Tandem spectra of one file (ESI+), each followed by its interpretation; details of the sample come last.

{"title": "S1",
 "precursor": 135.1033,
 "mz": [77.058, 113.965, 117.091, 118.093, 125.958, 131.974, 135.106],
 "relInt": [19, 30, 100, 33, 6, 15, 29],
 "ann": ["C3H9O2+ (loss of C3H6O)", "", "C6H13O2+ (loss of H2O)", "", "", "", ""]}
Likely formula C6H14O3 ([M+H]+, ion C6H15O3+). Likely class: Organooxygen compounds. A better scan would help confirm this. Estimated probability 0.86. RT 0.9 min.

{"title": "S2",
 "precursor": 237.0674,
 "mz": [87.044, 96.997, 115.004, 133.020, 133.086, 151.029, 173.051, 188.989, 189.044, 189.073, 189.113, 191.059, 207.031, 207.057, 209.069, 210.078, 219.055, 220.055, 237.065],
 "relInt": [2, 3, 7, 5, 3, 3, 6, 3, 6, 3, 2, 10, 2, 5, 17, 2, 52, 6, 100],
 "ann": ["", "", "", "", "", "", "", "", "", "", "", "C13H7N2+ (loss of CH2O2)", "", "C13H7N2O+ (loss of CH2O)", "C13H9N2O+ (loss of CO)", "", "", "", "C14H9N2O2+ (precursor)"]}
Likely formula C14H8N2O2 ([M+H]+, ion C14H9N2O2+). A better scan would help confirm this. Estimated probability 0.83. RT 0.9 min.
Structure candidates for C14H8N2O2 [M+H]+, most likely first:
O=c1[nH]c2cc3c4c(cccc4c2[nH]c1=O)C=C3 (0.22)
O=c1ccc2nc(O)cc3c4ccccc4n1c23 (0.09)
O=c1cccc(C#CC#Cc2cccc(=O)[nH]2)[nH]1 (0.07)
none of these (0.62)

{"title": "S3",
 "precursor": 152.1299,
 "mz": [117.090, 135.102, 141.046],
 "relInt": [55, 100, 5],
 "ann": ["C6H13O2+ (loss of H2O + NH3)", "C6H15O3+ (loss of NH3)", ""]}
Likely formula C6H14O3 ([M+NH4]+, ion C6H18NO3+). A better scan would help confirm this. Estimated probability 0.78. RT 0.9 min.
Structure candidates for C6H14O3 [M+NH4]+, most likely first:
1,1'-oxydi-2-propanol, CC(O)COCC(C)O (0.10)
2-(2-Ethoxyethoxy)ethanol, CCOCCOCCO (0.08)
none of these (0.82)

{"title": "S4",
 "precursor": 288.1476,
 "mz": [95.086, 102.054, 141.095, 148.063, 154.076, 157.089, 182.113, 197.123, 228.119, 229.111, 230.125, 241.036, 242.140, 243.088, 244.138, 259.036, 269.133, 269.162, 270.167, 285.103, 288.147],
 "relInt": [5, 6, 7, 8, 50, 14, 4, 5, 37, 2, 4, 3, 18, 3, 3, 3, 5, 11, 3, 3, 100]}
Mass differences fit CH2O2 to 242.140. By mass alone: 102.054 C4H8NO2+. RT 0.9 min.

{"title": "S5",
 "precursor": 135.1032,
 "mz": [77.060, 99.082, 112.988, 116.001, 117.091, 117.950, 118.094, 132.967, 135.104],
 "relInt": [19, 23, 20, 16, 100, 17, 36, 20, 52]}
Mass differences fit 2 H2O to 99.082. By mass alone: 77.060 C3H9O2+. RT 0.9 min.

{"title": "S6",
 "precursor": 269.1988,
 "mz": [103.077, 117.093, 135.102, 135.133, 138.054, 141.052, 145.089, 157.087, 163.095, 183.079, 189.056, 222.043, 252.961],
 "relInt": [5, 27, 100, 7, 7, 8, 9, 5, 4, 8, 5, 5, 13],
 "ann": ["C5H11O2+ (loss of C7H18O4)", "", "C6H15O3+ (loss of C6H14O3)", "", "", "", "", "", "", "", "", "", ""]}
Best ion formula, uncertain: C12H29O6+. A better scan would help confirm this. Estimated probability 0.83. RT 0.9 min.

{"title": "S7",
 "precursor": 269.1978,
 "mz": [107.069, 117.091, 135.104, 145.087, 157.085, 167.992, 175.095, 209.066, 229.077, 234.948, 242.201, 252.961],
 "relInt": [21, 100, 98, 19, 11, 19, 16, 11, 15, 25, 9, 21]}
Composition C12H29O6+; not identified further. A better scan would help confirm this. RT 0.9 min.

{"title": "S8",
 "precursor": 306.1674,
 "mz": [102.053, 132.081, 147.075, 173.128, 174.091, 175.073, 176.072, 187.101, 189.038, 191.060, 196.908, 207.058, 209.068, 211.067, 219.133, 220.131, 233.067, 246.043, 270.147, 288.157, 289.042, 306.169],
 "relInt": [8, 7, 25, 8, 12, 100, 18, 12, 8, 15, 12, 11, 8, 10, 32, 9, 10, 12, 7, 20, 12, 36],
 "ann": ["", "C9H10N+ (loss of C3H14N2O6)", "C5H11N2O3+ (loss of C7H13NO3)", "C8H17N2O2+ (loss of C4H7NO4)", "C11H12NO+ (loss of CH12N2O5)", "C6H11N2O4+ (loss of C6H13NO2)", "C10H10NO2+ (loss of C2H14N2O4)", "", "C7H9O6+ (loss of C5H15N3)", "", "", "", "", "", "C9H19N2O4+ (loss of C3H5NO2)", "", "", "", "C12H20N3O4+ (loss of 2 H2O)", "C12H22N3O5+ (loss of H2O)", "", "C12H24N3O6+ (precursor)"]}
Likely formula C12H23N3O6 ([M+H]+, ion C12H24N3O6+). A better scan would help confirm this. Estimated probability 0.85. RT 0.9 min.
Structure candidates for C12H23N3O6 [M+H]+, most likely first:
Ser-Ser-Leu, CC(C)CC(NC(=O)C(CO)NC(=O)C(N)CO)C(=O)O (0.12)
Ser-Ser-Ile, CCC(C)C(NC(=O)C(CO)NC(=O)C(N)CO)C(=O)O (0.10)
none of these (0.78)

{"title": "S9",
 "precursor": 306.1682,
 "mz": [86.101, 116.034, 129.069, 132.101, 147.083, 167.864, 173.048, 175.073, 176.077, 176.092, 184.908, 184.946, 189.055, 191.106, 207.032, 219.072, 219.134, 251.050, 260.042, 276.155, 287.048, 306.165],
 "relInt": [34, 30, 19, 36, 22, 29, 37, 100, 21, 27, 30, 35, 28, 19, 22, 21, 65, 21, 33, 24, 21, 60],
 "ann": ["", "C4H6NO3+ (loss of C8H18N2O3)", "C10H9+ (loss of C2H15N3O6)", "C6H14NO2+ (loss of C6H10N2O4)", "", "", "", "C6H11N2O4+ (loss of C6H13NO2)", "", "C7H14NO4+ (loss of C5H10N2O2)", "", "", "", "", "", "", "C9H19N2O4+ (loss of C3H5NO2)", "", "", "C11H22N3O5+ (loss of CH2O)", "", "C12H24N3O6+ (precursor)"]}
Likely formula C12H23N3O6 ([M+H]+, ion C12H24N3O6+). A better scan would help confirm this. Estimated probability 0.82. RT 1.0 min.
Structure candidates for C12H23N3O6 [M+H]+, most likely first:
Ser-Ser-Leu, CC(C)CC(NC(=O)C(CO)NC(=O)C(N)CO)C(=O)O (0.12)
Ser-Ser-Ile, CCC(C)C(NC(=O)C(CO)NC(=O)C(N)CO)C(=O)O (0.10)
none of these (0.78)

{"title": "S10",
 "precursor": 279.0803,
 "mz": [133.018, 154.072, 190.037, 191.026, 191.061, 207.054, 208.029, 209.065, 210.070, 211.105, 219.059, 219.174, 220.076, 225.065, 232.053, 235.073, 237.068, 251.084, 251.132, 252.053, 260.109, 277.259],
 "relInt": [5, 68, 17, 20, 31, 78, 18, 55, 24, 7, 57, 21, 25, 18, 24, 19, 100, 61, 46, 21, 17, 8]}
Tentative formulas, best first: C13H15N2O3S+ 0.43. Mass differences fit CO to 251.084, C2H2O to 237.068, C2H4O2 to 219.059. RT 1.0 min.

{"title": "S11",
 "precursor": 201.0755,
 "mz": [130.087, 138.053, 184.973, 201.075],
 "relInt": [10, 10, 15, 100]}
Likely inorganic or metal-containing ion. A better scan would help confirm this. Estimated probability 0.78. RT 1.0 min.

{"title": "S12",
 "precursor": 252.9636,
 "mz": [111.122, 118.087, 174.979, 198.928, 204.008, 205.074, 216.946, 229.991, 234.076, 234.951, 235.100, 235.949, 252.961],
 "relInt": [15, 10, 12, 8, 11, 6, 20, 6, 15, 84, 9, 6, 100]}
Likely inorganic or metal-containing ion. A better scan would help confirm this. Estimated probability 0.78. RT 1.0 min.

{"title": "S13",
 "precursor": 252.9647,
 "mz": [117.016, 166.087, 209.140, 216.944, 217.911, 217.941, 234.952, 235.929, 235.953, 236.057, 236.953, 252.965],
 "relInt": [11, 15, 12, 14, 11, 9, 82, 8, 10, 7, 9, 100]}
Likely inorganic or metal-containing ion. Estimated probability 0.80. RT 1.0 min.

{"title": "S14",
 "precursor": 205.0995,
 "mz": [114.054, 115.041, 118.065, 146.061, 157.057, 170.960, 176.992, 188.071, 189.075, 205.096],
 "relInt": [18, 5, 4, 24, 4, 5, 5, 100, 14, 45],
 "ann": ["C5H8NO2+ (loss of C6H5N)", "", "C8H8N+ (piece *c1c[nH]c2ccccc12)", "C9H8NO+ (loss of C2H5NO)", "", "", "", "C11H10NO2+ (loss of NH3)", "", "C11H13N2O2+ (precursor)"]}
[M+H]+ of C11H12N2O2, probably Tryptophan, NC(Cc1c[nH]c2ccccc12)C(=O)O. Estimated probability 0.75. RT 1.1 min.
Structure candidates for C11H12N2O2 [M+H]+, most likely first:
Tryptophan, NC(Cc1c[nH]c2ccccc12)C(=O)O (0.75)
none of these (0.25)

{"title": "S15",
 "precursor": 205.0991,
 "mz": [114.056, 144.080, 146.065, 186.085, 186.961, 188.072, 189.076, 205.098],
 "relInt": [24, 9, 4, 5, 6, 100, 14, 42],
 "ann": ["C5H8NO2+ (loss of C6H5N)", "C10H10N+ (loss of CH3NO2)", "", "", "", "C11H10NO2+ (loss of NH3)", "", "C11H13N2O2+ (precursor)"]}
[M+H]+ of C11H12N2O2; best candidate, uncertain: Tryptophan, NC(Cc1c[nH]c2ccccc12)C(=O)O. A better scan would help confirm this. Estimated probability 0.55. RT 1.1 min.
Structure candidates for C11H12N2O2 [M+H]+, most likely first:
Tryptophan, NC(Cc1c[nH]c2ccccc12)C(=O)O (0.55)
2-(1H-indol-3-ylmethylamino)acetic acid, O=C(O)CNCc1c[nH]c2ccccc12 (0.14)
none of these (0.31)

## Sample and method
Species: Homo sapiens
Instrument: maXis
Material: facial skin swab
Extract: ethanol-water 1:1
Clinical group: healthy
Method: C18 reverse phase, ESI positive, maXis
Title: Shiseido skin samples
Keywords: skin, beauty products
